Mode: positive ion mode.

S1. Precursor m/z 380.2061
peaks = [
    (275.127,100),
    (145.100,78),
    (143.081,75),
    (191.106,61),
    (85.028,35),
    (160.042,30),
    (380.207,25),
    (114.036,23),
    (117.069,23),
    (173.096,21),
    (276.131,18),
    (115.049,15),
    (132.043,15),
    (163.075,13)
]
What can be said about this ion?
Tentative composition C20H30NO6+. Confidence 0.56. RT 211 s.
Fragment ions: 85.028 = C4H5O2+; 117.069 = C9H9+; 132.043 = C8H6NO+; 145.100 = C11H13+; 163.075 = C10H11O2+; 173.096 = C12H13O+; 191.106 = C12H15O2+ loss of C8H15NO4; 275.127 = C16H19O4+ loss of C4H11NO2; 380.207 = C20H30NO6+ (precursor)
Possible structures for C20H26O6 [M+NH4]+ (probability): 20% Eupatoriopicrine, C=C1C(=O)OC2C=C(C)CCC=C(C)CC(OC(=O)C(=CCO)CO)C12; 80% none of these

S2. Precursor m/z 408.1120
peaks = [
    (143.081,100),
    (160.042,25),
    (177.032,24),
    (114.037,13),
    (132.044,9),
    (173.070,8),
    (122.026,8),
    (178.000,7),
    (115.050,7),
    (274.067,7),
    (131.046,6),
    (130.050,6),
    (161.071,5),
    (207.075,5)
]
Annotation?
By mass alone: 143.081 C6H11N2O2+, 130.050 C5H8NO3+, 115.050 C4H7N2O2+. Candidate ion formulas, none certain: C20H18N5O3S+ 0.30. RT 212 s.

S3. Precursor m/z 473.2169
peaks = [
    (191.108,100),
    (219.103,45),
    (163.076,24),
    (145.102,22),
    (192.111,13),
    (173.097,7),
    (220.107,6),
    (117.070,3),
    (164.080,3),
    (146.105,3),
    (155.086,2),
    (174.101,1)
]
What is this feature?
Tentative composition C26H33O8+. Another ion of the same compound would help confirm this. RT 242 s.

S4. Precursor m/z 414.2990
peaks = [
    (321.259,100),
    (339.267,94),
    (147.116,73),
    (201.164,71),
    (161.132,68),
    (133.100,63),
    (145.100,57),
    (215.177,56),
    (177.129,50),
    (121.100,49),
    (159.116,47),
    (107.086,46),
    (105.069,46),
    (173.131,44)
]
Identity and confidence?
Composition C26H40NO3+; not identified further. Class: Steroids and steroid derivatives. Confidence 1.00. RT 260 s.
Fragment ions: 105.069 = C8H9+; 121.100 = C9H13+; 133.100 = C10H13+; 145.100 = C11H13+; 147.116 = C11H15+; 159.116 = C12H15+; 161.132 = C12H17+; 173.131 = C13H17+; 201.164 = C15H21+; 215.177 = C16H23+ loss of C10H17NO3; 339.267 = C24H35O+ loss of C2H5NO2

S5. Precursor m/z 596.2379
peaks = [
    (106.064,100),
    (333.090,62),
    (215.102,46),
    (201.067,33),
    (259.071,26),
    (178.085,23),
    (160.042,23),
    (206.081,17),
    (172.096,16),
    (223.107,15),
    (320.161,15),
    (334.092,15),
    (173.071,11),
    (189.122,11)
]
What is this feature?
By mass alone: 106.064 C7H8N+. RT 268 s.

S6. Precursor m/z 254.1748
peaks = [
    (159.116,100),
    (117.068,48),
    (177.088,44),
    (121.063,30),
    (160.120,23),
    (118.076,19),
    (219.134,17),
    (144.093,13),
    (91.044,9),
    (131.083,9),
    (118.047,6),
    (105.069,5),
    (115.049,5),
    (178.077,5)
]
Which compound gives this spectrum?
By mass alone: 105.069 C8H9+. RT 283 s.

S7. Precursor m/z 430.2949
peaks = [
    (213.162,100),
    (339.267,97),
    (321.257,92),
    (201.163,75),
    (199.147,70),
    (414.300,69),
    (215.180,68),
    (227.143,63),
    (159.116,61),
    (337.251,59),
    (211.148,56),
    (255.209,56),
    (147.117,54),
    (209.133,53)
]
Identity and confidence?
Composition C26H40NO4+; not identified further. Class: Steroids and steroid derivatives. Confidence 1.00. RT 288 s.
Fragment ions: 147.117 = C11H15+; 159.116 = C12H15+; 199.147 = C15H19+; 201.163 = C15H21+; 209.133 = C16H17+; 211.148 = C16H19+; 215.180 = C16H23+; 227.143 = C16H19O+; 255.209 = C19H27+ loss of C7H13NO4; 321.257 = C24H33+ loss of C2H7NO4; 337.251 = C24H33O+ loss of C2H7NO3; 339.267 = C24H35O+ loss of C2H5NO3

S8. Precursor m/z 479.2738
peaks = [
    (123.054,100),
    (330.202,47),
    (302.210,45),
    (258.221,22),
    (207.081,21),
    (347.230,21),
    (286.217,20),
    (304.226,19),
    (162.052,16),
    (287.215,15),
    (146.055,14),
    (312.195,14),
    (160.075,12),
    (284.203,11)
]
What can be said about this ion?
Losses from the precursor: C5H8O4 to 347.230. RT 316 s.

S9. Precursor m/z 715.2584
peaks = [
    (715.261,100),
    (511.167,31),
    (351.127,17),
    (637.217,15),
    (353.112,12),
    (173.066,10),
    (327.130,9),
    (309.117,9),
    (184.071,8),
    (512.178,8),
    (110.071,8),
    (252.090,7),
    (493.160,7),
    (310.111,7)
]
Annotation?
Losses from the precursor: C8H13NO5 to 512.178. By mass alone: 110.071 C5H8N3+. Commonly read as 110.071 (histidine immonium), though other structures fit. RT 365 s.

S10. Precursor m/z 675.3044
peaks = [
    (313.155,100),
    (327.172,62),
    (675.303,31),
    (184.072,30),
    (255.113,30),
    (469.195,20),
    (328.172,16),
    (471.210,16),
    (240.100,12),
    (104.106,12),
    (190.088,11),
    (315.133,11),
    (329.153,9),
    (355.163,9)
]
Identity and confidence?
Candidate ion formulas, none certain: C37H47N4O4S2+ 0.10. RT 388 s.

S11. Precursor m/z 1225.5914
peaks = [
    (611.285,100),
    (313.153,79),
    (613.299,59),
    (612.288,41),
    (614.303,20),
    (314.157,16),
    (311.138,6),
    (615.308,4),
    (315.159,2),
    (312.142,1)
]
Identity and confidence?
Tentative composition C70H81N8O12+. Another ion of the same compound would help confirm this. Some main peaks are unassigned, so the spectrum may be mixed. RT 399 s.

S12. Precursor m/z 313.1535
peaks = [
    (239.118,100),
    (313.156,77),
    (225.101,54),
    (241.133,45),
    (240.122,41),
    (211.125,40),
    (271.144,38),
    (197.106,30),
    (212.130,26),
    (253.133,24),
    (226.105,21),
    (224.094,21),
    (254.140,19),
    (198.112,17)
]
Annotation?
Losses from the precursor: C2H4O2 to 253.133. RT 418 s.

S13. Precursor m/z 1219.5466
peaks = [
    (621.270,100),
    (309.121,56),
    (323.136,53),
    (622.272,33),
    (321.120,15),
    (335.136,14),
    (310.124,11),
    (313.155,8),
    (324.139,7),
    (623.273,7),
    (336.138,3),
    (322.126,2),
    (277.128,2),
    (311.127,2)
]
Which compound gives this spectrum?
Composition C68H76N8NaO12+; not identified further. Another ion of the same compound would help confirm this. RT 418 s.

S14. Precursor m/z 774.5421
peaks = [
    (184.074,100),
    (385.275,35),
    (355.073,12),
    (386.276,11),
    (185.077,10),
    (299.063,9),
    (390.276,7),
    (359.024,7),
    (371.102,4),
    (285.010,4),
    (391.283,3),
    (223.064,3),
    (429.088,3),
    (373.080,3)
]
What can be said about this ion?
Composition C45H77NO7P+; not identified further. RT 582 s.

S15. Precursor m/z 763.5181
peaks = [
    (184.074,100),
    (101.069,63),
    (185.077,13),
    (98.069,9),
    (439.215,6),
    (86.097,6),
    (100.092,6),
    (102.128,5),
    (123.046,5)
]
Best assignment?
By mass alone: 102.128 C6H16N+, 86.097 C5H12N+. RT 641 s.

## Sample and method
Species: Homo sapiens
Acquired on: maXis
Material: plasma
Data set: S aureus infection biomarkers
